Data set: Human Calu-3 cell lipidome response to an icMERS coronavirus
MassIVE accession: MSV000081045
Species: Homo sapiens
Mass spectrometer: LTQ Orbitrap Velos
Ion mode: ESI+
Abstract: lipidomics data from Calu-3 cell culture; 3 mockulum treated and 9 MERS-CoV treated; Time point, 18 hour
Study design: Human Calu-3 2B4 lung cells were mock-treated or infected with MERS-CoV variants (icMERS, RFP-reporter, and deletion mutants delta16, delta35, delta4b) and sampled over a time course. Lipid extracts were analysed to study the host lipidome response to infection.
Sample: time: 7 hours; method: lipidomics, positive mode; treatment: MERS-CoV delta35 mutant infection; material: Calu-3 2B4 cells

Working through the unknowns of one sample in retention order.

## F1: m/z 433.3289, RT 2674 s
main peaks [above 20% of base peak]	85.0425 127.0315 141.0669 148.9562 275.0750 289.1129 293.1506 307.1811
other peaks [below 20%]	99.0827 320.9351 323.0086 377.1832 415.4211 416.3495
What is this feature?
Ion formula probably C27H45O4+. This scan alone may not settle the call. Some main peaks are unassigned, so the spectrum may be mixed.

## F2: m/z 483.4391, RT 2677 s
main peaks [above 20% of base peak]	95.0854 [C7H11+] 97.1010 [C7H13+] 109.1008 [C8H13+] 111.1164 [C8H15+] 121.0671 121.1011 [C9H13+] 123.1166 [C9H15+] 183.1781 212.2376 296.3314 310.3083 337.7374 435.4250 464.4854
What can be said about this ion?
Ion formula probably C30H59O4+. This scan alone may not settle the call.
Possible structures for C30H58O4 [M+H]+ (probability): CCCCCCCCCCC(O)C1CCC(C2CCC(C(O)CCCCCCCCCC)O2)O1 (0.06) | dimethyl octacosanedioate, COC(=O)CCCCCCCCCCCCCCCCCCCCCCCCCCC(=O)OC (0.03) | 29-methoxy-29-oxononacosanoic acid, COC(=O)CCCCCCCCCCCCCCCCCCCCCCCCCCCC(=O)O (0.03) | not listed (0.88)

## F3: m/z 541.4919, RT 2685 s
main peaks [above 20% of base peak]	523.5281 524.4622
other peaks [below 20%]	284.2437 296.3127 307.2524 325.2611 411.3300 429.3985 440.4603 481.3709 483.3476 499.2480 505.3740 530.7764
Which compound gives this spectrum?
Ion formula probably C32H65N2O4+. This scan alone may not settle the call.

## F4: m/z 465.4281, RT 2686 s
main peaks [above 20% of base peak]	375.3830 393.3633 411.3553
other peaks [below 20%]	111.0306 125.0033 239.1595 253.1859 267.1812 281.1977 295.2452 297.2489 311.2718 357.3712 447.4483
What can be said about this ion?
Ion formula probably C30H57O3+. This ion alone may not settle the call. Some main peaks are unassigned, so the spectrum may be mixed.

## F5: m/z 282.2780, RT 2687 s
main peaks [above 20% of base peak]	247.2420 [C18H31+ (H2O + NH3 lost)] 265.2526 [C18H33O+ (NH3 lost)] 282.2789 [C18H36NO+ precursor]
other peaks [below 20%]	95.0853 [C7H11+ (C11H25NO lost)] 97.1009 [C7H13+ (C11H23NO lost)] 109.1010 [C8H13+ (C10H23NO lost)] 111.1166 [C8H15+ (C10H21NO lost)] 114.0912 [C6H12NO+ (C12H24 lost)] 121.1011 [C9H13+ (C9H23NO lost)] 128.1069 [C7H14NO+ (C11H22 lost)] 135.1168 [C10H15+ (C8H21NO lost)] 142.1227 [C8H16NO+ (C10H20 lost)] 149.1325 [C11H17+ (C7H19NO lost)] 163.1481
What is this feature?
Tentatively the lipid FA 18:1 amide (C18H35NO, [M+H]+).

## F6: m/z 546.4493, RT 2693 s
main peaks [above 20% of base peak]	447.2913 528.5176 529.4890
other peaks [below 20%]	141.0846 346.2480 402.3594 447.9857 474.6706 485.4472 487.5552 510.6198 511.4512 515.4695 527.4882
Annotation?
Ion formula probably C34H60NO4+. This scan alone may not settle the call. Some main peaks are unassigned, so the spectrum may be mixed.

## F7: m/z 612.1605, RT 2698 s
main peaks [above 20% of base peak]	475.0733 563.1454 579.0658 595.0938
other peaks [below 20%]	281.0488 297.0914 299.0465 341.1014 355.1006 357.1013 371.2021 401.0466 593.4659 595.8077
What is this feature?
Likely siloxane background ion. This scan alone may not settle the call.

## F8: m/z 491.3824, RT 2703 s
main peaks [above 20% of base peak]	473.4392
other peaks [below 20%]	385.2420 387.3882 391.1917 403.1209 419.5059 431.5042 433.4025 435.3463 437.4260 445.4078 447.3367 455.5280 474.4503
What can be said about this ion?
Ion formula probably C29H51N2O4+. This scan alone may not settle the call.

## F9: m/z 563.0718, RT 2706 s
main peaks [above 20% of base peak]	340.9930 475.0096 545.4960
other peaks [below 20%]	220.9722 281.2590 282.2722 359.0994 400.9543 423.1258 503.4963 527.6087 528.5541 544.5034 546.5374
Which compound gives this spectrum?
Likely siloxane background ion. This scan alone may not settle the call.

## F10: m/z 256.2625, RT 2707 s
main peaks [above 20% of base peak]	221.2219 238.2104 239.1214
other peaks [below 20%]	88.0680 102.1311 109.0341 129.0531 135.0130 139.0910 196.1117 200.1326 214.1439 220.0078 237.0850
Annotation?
Ion formula probably C16H34NO+. Some main peaks are unassigned, so the spectrum may be mixed.

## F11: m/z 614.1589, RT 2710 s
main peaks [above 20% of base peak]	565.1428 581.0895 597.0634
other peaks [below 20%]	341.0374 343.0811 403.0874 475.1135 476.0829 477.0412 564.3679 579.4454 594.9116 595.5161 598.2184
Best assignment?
Likely siloxane background ion. This scan alone may not settle the call.

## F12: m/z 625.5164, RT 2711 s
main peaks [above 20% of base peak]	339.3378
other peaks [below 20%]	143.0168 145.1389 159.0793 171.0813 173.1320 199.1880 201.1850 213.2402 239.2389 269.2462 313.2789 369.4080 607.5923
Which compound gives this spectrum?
Ion formula probably C41H69O4+. This scan alone may not settle the call. Some main peaks are unassigned, so the spectrum may be mixed.

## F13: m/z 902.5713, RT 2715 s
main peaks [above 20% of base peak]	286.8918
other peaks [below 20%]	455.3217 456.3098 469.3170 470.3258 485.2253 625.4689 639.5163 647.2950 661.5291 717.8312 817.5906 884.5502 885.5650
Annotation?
Ion formula probably C47H85NO13P+. This ion alone may not settle the call. Some main peaks are unassigned, so the spectrum may be mixed.

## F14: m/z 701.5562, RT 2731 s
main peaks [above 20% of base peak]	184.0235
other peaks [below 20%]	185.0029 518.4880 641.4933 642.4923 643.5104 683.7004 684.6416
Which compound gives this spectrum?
Ion formula probably C39H78N2O6P+. This scan alone may not settle the call.

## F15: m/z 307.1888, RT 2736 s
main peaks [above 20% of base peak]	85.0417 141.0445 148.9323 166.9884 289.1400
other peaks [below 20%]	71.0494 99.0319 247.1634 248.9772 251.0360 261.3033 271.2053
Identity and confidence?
Low-mass fragments fit 141.0445 C9H5N2+, 71.0494 C4H7O+. Formula: undetermined. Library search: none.

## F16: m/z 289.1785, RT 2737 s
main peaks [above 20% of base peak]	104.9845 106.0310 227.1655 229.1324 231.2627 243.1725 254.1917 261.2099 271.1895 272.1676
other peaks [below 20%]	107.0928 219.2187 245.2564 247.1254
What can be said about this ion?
Ion formula probably C18H25O3+. This scan alone may not settle the call. Some main peaks are unassigned, so the spectrum may be mixed.

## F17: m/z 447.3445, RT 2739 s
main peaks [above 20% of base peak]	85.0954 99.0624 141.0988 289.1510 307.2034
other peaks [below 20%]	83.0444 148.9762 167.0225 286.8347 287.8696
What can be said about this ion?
Ion formula probably C28H47O4+. Some main peaks are unassigned, so the spectrum may be mixed.

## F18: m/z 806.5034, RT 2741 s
main peaks [above 20% of base peak]	370.1777 [C23H25NNaO2+] 588.3771 806.5091 [C48H69N3NaO6+ precursor]
other peaks [below 20%]	219.1067 241.0807 371.1245 589.3120 724.6773
Identity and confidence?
Likely formula C48H69N3O6 ([M+Na]+, ion C48H69N3NaO6+). Likely class: Benzene and substituted derivatives. This scan alone may not settle the call.
Possible structures for C48H69N3O6 [M+Na]+ (probability): Irganox 3114, CC(C)(C)c1cc(Cn2c(=O)n(Cc3cc(C(C)(C)C)c(O)c(C(C)(C)C)c3)c(=O)n(Cc3cc(C(C)(C)C)c(O)c(C(C)(C)C)c3)c2=O)cc(C(C)(C)C)c1O (0.30) | not listed (0.70)

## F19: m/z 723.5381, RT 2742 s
main peaks [above 20% of base peak]	540.4742 [C34H63NNaO2+ (C5H14NO4P lost)] 664.4667 [C36H68NNaO6P+ (C3H9N lost)]
other peaks [below 20%]	146.9818 [C2H5NaO4P+] 500.4826 518.4924 723.5400 [C39H77N2NaO6P+ precursor]
What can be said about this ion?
Tentatively the lipid SM 34:2;O2 (C39H77N2O6P, [M+Na]+).

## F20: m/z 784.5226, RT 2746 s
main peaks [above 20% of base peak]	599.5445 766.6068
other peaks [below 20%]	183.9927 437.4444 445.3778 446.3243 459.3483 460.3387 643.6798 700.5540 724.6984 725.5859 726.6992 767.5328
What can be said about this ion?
Ion formula probably C48H70N3O6+. This ion alone may not settle the call.

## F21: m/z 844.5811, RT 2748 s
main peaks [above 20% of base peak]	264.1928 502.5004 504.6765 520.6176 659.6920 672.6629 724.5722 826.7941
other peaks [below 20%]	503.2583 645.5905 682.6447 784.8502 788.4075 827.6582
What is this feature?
Ion formula probably C49H83NO8P+.

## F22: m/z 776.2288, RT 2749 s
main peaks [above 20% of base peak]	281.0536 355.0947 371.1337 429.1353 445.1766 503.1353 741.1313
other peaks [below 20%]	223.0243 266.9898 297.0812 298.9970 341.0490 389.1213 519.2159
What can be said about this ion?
Likely siloxane background ion. This scan alone may not settle the call.

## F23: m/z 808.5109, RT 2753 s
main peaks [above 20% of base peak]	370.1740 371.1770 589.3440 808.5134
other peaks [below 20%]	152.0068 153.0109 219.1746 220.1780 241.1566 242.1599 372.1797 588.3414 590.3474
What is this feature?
Tentatively Irganox 3114, CC(C)(C)c1cc(Cn2c(=O)n(Cc3cc(C(C)(C)C)c(O)c(C(C)(C)C)c3)c(=O)n(Cc3cc(C(C)(C)C)c(O)c(C(C)(C)C)c3)c2=O)cc(C(C)(C)C)c1O (C48H69N3O6, [M+Na]+). What was isolated is the M+2 isotope of that ion.

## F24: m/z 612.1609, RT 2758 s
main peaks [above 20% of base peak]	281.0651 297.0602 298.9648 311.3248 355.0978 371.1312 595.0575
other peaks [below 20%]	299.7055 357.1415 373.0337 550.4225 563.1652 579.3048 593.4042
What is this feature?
Likely siloxane background ion. This scan alone may not settle the call.

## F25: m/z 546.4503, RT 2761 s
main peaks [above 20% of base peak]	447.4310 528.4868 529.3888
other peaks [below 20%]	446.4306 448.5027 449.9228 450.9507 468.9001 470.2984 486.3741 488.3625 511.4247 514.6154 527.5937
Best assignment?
Ion formula probably C34H60NO4+. This scan alone may not settle the call.

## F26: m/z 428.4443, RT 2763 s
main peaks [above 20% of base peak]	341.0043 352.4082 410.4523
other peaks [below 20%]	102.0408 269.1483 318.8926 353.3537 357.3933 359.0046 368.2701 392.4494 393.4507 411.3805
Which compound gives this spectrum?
Ion formula C27H58NO2+; adduct and structure open. This scan alone may not settle the call.

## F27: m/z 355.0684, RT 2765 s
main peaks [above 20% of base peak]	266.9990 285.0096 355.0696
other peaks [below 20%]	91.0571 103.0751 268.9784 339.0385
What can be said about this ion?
Likely siloxane background ion.

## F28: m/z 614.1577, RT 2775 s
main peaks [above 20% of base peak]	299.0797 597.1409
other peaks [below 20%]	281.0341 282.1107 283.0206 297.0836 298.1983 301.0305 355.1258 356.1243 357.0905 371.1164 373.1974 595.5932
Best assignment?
Likely siloxane background ion. This scan alone may not settle the call.

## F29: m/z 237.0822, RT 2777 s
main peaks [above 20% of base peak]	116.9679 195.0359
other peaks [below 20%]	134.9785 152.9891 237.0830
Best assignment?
Reads as calcium adduct ion (CaC8H21O3S+).
